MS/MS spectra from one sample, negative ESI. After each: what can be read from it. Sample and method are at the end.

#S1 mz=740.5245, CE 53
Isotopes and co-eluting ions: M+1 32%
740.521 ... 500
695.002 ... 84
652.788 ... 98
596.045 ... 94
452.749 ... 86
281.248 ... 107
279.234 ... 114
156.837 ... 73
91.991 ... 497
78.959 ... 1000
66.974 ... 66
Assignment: Tentative formulas, best first: C41H75NO8P- 0.76. If right, neutral C41H76NO8P, [M-H]-. Under C41H75NO8P-: peaks explained: 279.234 C18H31O2-, 78.959 O3P-. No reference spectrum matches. Retention 405 s.

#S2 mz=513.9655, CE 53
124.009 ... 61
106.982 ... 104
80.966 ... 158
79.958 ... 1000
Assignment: Reads as inorganic or metal-containing ion. The spectrum may be mixed. Retention 415 s.

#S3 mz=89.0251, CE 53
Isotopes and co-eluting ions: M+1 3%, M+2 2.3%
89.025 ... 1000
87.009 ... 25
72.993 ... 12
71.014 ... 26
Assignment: Ion C3H5O3-, likely [M-H]- of C3H6O3; structure open. Retention 434 s.
Ranked candidates for C3H6O3 [M-H]-: 0.24 Lactic acid, CC(O)C(=O)O; 0.08 1,1-dihydroxypropan-2-one, CC(=O)C(O)O; 0.06 Dihydroxyacetone, O=C(CO)CO; 0.05 prop-2-ene-1,1,2-triol, C=C(O)C(O)O; 0.04 3,3-dihydroxypropanal, O=CCC(O)O; 0.53 something else
Annotated peaks: m/z 71.014 C3H3O2- (loss of H2O); m/z 72.993 C2HO3- (loss of CH4); m/z 89.025 C3H5O3- precursor

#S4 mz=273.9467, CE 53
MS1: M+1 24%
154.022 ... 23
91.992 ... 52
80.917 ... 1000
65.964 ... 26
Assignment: Reads as inorganic or metal-containing ion. Retention 434 s.

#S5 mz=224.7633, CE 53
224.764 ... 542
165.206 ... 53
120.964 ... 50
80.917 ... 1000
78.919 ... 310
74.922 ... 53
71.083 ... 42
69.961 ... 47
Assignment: Reads as inorganic or metal-containing ion. Retention 435 s.

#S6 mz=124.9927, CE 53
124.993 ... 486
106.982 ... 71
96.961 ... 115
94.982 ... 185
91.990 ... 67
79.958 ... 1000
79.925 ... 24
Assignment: Losses from the precursor: C2H4 to 96.961, CH2O to 94.982. Formula: undetermined. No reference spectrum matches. Retention 451 s.

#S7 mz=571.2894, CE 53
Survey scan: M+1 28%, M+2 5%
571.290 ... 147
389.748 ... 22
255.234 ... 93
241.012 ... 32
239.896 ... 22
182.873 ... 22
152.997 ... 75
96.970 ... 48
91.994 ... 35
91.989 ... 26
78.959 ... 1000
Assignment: Tentatively the lipid LPI 16:0 (C25H49O12P, [M-H]-). Retention 473 s.
Annotated peaks: m/z 78.959 O3P-; m/z 96.970 H2O4P-; m/z 255.234 C16H31O2-; m/z 571.290 C25H48O12P- precursor

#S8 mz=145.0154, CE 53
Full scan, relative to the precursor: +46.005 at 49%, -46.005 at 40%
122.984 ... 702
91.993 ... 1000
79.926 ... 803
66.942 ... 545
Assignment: Reads as inorganic or metal-containing ion. Retention 474 s.

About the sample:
Sample origin: Mus musculus
Mass spectrometer: Thermo Q Exactive Orbitrap
Study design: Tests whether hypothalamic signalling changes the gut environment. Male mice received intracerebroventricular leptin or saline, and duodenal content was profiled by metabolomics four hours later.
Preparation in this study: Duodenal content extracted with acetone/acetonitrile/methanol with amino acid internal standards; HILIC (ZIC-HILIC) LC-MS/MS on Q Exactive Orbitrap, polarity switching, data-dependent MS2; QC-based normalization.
Time: 4 h after injection
Treatment: intracerebroventricular leptin
Dose: 3 µg per mouse
Material: duodenum intestinal content
Title: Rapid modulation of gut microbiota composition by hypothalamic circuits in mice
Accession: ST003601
